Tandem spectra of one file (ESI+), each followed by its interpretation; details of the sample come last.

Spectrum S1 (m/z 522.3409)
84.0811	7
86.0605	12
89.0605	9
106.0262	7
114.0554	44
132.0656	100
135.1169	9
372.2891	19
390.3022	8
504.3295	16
Candidate ion formulas, none certain: C29H48NO7+ (score 0.88, explains 76%). If C29H48NO7+: fragment formulas: 390.3022 C24H40NO3+, 372.2891 C24H38NO2+, 135.1169 C10H15+, 132.0656 C5H10NO3+, 114.0554 C5H8NO2+, 86.0605 C4H8NO+, 84.0811 C5H10N+. RT 270 s.

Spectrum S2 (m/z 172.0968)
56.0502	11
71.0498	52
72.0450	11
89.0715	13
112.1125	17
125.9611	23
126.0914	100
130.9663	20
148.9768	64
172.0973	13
Likely formula C8H13NO3 ([M+H]+, ion C8H14NO3+). RT 102 s.
Annotated peaks: m/z 56.0502 C3H6N+ | m/z 71.0498 C4H7O+ | m/z 72.0450 C3H6NO+ | m/z 126.0914 C7H12NO+ | m/z 172.0973 C8H14NO3+ (precursor)

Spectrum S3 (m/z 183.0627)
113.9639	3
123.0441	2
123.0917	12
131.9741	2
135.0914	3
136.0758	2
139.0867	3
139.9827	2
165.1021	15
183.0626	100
No annotation. RT 56 s.

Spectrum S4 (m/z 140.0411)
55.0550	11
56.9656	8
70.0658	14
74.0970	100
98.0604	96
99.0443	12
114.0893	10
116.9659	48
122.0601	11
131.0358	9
No annotation. RT 34 s.

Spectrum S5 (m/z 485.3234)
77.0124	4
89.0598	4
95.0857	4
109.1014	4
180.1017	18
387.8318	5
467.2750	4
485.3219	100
Tentative composition C28H46NaO5+. This ion alone may not settle the call. RT 236 s.

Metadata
Species: Rattus norvegicus
Acquired on: Q Exactive
Study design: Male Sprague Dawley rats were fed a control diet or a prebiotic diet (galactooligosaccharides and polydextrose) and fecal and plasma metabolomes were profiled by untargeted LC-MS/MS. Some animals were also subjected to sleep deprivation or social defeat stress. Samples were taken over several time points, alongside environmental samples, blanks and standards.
Sample: material: feces; treatment: prebiotic diet (GOS and polydextrose); sleep: sleep deprivation; latitude and longitude as deposited: 42.06 N, 87.67 W; strain: Sprague Dawley; extract: methanol-water methanol-water (1:1); time: time point 3; method: C18 reverse phase, positive mode, Q Exactive
Dataset: ONR Primary - Stool and Plasma
